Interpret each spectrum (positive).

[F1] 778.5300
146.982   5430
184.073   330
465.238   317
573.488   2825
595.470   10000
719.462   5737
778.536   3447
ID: Tentative composition C42H78NNaO8P+. Observed at 17.0 min.
Annotated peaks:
- 146.982 C2H5NaO4P+
- 573.488 C37H65O4+
- 719.462 C39H69NaO8P+ loss of C3H9N
- 778.536 C42H78NNaO8P+ (precursor)

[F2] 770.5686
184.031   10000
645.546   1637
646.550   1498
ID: C43H81NO8P+; most likely C43H80NO8P as [M+H]+. No structure assigned. Observed at 18.0 min.
Annotated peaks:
- 645.546 C41H73O5+

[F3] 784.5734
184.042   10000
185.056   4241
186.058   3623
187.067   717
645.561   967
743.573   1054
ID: Tentative composition C44H81NO8P+. The selected precursor is its M+2 isotope peak. Observed at 18.6 min.

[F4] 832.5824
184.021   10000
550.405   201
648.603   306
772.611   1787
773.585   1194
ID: Tentative composition C48H83NO8P+. This scan alone may not settle the call. Observed at 18.6 min.

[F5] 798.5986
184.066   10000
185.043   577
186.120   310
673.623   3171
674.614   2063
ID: Tentative composition C45H85NO8P+. This scan alone may not settle the call. Observed at 20.1 min.

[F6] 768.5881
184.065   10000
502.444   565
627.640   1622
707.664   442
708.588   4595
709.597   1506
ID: Tentative composition C44H83NO7P+. This scan alone may not settle the call. Observed at 20.1 min.

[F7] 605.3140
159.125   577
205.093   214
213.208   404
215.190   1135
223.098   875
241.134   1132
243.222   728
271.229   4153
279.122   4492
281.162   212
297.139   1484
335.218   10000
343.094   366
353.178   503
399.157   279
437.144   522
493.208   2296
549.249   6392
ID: Composition C33H51O6P2+; not identified further. This scan alone may not settle the call. Observed at 20.2 min.

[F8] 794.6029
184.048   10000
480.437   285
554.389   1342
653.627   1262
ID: Tentative composition C46H85NO7P+. This scan alone may not settle the call. Observed at 20.9 min.

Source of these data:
Mass spectrometer: LTQ Velos ETD
Sample: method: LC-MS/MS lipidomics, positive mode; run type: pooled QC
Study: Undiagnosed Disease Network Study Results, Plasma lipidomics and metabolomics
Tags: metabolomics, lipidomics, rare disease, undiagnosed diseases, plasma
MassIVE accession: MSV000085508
